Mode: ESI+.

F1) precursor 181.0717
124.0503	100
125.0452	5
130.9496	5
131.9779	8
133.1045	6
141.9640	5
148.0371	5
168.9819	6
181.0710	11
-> Tentatively Theophylline, Cn1c(=O)c2[nH]cnc2n(C)c1=O (C7H8N4O2, [M+H]+). Confidence 0.55. RT 56 s.
Chance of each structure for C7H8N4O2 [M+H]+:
  Theophylline, Cn1c(=O)c2[nH]cnc2n(C)c1=O, p=0.55
  Paraxanthine, Cn1c(O)nc2ncn(C)c2c1=O, p=0.11
  Cn1c2ncnc-2c(O)n(C)c1=O, p=0.07
  other, p=0.27
Peak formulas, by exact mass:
  m/z 181.0710 C7H9N4O2+ (precursor)
  m/z 125.0452 C4H5N4O+ (loss of C3H4O)
  m/z 124.0503 C5H6N3O+ (loss of C2H3NO)

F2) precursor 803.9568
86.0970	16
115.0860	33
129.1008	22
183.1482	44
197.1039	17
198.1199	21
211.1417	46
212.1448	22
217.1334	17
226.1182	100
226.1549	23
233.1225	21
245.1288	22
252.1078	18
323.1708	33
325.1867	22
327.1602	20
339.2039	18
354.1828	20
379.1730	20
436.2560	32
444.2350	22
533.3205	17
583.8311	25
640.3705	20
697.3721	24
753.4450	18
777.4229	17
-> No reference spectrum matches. No confident formula. Fragments with one fitting formula: 115.0860 C5H11N2O+, 86.0970 C5H12N+. Possible markers: 86.0970 (leucine or isoleucine immonium). RT 304 s.

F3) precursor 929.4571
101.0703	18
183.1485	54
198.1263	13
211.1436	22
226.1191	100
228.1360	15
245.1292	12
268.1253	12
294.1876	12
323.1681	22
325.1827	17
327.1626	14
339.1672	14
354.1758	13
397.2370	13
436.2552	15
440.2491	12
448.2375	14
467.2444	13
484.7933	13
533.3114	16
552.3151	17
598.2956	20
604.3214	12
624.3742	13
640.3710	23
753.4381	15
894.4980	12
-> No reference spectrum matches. No confident formula. Fragments with one fitting formula: 101.0703 C4H9N2O+. RT 305 s.

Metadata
Species: Homo sapiens
Mass spectrometer: maXis
Sample metadata: clinical group: healthy; material: breast milk; extract: methanol-water (4:1); method: positive ESI, C18 RP-UPLC, maXis Impact, 5 uL injection
